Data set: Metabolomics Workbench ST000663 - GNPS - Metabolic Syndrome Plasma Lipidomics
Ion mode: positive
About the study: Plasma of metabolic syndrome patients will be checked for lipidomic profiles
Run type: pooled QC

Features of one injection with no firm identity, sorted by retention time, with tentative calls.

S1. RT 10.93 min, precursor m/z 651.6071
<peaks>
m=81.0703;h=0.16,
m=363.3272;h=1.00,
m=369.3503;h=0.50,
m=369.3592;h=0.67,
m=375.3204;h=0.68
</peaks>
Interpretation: Probably CE 18:1, C45H78O2, as [M+H]+.
Peak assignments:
- 81.0703 C6H9+
- 363.3272 C24H43O2+
- 369.3503 C27H45+

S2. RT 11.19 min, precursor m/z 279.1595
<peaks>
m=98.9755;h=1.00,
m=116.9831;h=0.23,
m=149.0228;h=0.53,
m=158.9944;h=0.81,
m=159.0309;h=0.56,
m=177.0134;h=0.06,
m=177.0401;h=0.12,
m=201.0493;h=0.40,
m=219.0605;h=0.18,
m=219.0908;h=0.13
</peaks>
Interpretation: Likely calcium adduct ion: CaC10H27N2O4+.

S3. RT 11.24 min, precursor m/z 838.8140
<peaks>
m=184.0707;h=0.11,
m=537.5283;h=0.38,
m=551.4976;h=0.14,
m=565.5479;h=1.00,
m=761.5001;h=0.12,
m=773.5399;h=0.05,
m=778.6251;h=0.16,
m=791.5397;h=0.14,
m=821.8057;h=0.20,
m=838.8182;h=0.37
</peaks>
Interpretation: Ion formula C53H108NO5+; adduct and structure open. A better scan would help confirm this.

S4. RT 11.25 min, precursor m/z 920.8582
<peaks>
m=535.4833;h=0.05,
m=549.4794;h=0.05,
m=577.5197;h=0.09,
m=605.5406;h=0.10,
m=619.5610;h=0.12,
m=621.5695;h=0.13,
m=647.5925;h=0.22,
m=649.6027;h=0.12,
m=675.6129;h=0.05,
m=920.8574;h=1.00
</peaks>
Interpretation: Ion formula C58H114NO6+; adduct and structure open. Likely class: Glycerolipids. A better scan would help confirm this.
Peak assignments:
- 577.5197 C37H69O4+
- 605.5406 C38H71NO4+•
- 675.6129 C43H81NO4+•
- 920.8574 C58H114NO6+ (precursor)

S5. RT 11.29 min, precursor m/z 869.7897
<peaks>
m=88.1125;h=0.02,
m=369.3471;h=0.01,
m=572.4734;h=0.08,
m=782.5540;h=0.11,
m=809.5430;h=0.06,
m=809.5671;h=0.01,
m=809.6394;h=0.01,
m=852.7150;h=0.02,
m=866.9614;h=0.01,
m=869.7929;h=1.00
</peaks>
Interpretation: Ion formula C55H106NaO5+; adduct and structure open. Another ion of the same compound would help confirm this.

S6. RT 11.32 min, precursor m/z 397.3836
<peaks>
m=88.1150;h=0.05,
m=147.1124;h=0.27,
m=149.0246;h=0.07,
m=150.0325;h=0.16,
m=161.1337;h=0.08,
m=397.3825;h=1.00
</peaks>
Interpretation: Best ion formula, uncertain: C29H49+. A better scan would help confirm this.

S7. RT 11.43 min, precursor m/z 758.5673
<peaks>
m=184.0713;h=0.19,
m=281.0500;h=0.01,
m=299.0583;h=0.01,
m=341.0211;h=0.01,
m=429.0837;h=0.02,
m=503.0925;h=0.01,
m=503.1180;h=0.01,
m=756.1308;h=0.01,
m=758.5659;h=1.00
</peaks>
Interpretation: Best ion formula, uncertain: C42H81NO8P+. The call may need more than this one scan.

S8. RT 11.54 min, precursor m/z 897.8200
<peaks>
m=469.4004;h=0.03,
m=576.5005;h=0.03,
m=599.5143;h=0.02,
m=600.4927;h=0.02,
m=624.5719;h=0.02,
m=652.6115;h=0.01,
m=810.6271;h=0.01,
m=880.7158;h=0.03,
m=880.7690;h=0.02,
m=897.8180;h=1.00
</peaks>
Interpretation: Ion formula C57H110NaO5+; adduct and structure open. Another ion of the same compound would help confirm this.

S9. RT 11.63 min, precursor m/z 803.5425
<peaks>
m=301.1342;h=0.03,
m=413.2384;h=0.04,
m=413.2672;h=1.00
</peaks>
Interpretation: Best ion formula, uncertain: C48H76NaO8+. Likely class: Steroids and steroid derivatives.

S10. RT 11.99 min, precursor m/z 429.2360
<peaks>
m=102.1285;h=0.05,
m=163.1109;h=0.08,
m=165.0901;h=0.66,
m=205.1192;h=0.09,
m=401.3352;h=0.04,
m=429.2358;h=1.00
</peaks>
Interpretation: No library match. Tentative formulas, best first: C24H33N2O5+ 0.14. By mass alone: 102.1285 C6H16N+.

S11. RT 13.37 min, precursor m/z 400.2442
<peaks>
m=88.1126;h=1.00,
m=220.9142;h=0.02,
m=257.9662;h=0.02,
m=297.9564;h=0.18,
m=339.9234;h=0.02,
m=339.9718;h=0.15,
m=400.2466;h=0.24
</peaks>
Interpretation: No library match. Tentative formulas, best first: C17H39NO7P+ 0.12. By mass alone: 88.1126 C5H14N+.

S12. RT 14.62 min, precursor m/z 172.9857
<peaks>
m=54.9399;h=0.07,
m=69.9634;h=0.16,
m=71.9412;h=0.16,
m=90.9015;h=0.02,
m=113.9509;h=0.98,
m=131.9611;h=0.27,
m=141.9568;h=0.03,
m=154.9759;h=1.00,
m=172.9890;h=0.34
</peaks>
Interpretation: Reads as inorganic or metal-containing ion.

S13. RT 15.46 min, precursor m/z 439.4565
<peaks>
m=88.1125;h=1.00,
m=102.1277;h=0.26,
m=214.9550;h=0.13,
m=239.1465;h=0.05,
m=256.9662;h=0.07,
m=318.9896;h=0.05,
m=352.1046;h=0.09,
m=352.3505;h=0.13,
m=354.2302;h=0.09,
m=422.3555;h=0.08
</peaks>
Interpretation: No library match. Formula: undetermined. By mass alone: 102.1277 C6H16N+, 88.1125 C5H14N+.

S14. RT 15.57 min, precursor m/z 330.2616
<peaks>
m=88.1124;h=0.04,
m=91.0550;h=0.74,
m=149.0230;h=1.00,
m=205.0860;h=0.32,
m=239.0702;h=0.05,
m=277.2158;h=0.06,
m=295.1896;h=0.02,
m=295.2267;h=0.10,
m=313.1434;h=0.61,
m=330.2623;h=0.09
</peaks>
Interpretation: Ion formula C18H36NO4+; adduct and structure open.

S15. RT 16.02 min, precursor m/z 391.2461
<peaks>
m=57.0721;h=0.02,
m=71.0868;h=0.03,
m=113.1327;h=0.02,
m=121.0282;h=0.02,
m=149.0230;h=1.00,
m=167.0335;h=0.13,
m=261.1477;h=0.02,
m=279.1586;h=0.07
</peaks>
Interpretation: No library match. Tentative formulas, best first: C23H35O5+ 0.61. Top candidate: [M+H]+ of C23H34O5. Under C23H35O5+: fragment formulas: 279.1586 C16H23O4+, 167.0335 C8H7O4+, 149.0230 C8H5O3+.

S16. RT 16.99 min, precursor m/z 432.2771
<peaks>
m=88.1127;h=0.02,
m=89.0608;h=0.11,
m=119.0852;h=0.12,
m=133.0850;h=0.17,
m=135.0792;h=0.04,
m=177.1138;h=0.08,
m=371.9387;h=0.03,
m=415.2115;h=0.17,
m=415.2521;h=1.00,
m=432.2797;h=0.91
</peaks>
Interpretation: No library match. Tentative formulas, best first: C22H42NO5S+ 0.49. Losses from the precursor: NH3 to 415.2521. By mass alone: 119.0852 C9H11+.

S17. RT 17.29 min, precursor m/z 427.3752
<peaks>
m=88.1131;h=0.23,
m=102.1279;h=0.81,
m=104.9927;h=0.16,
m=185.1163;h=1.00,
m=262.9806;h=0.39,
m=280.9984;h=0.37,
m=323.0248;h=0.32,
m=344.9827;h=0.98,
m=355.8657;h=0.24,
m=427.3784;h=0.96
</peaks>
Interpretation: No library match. Formula: undetermined. By mass alone: 102.1279 C6H16N+.

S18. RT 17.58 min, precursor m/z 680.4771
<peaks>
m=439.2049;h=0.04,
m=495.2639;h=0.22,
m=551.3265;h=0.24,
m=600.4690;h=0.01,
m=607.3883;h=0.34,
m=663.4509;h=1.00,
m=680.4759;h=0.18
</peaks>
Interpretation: Likely Tris(2,4-di-tert-butylphenyl)phosphate, CC(C)(C)c1ccc(OP(=O)(Oc2ccc(C(C)(C)C)cc2C(C)(C)C)Oc2ccc(C(C)(C)C)cc2C(C)(C)C)c(C(C)(C)C)c1 or a close isomer (C42H63O4P, [M+NH4]+). Likely class: Organic phosphoric acids and derivatives.
Chance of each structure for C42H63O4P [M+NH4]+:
- Tris(2,4-di-tert-butylphenyl)phosphate, CC(C)(C)c1ccc(OP(=O)(Oc2ccc(C(C)(C)C)cc2C(C)(C)C)Oc2ccc(C(C)(C)C)cc2C(C)(C)C)c(C(C)(C)C)c1: 0.36
- tris(3,5-ditert-butylphenyl) phosphate, CC(C)(C)c1cc(OP(=O)(Oc2cc(C(C)(C)C)cc(C(C)(C)C)c2)Oc2cc(C(C)(C)C)cc(C(C)(C)C)c2)cc(C(C)(C)C)c1: 0.04
- other: 0.60
Peak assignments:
- 439.2049 C26H32O4P+
- 495.2639 C30H40O4P+
- 551.3265 C34H48O4P+
- 607.3883 C38H56O4P+ (loss of C4H11N)
- 663.4509 C42H64O4P+ (loss of NH3)
- 680.4759 C42H67NO4P+ (precursor)

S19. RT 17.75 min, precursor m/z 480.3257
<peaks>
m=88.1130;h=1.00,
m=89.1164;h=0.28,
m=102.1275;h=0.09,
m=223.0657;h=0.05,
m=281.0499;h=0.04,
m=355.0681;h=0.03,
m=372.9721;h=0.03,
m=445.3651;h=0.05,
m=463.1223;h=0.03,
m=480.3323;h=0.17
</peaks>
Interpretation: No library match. Formula: undetermined. By mass alone: 102.1275 C6H16N+, 88.1130 C5H14N+.

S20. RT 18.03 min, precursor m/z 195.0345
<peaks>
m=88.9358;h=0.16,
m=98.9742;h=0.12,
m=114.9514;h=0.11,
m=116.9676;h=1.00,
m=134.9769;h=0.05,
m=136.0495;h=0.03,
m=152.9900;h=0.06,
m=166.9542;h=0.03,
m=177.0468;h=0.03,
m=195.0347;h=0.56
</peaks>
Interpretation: Reads as inorganic or metal-containing ion.

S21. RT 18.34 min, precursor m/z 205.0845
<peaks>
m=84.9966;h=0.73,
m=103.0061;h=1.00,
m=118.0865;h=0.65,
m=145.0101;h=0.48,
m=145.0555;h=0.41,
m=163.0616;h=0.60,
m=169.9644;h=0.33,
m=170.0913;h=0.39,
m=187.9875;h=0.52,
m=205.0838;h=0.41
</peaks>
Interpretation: Best ion formula, uncertain: C12H13O3+. The call may need more than this one scan. Much of the strong signal is not assigned to this ion.
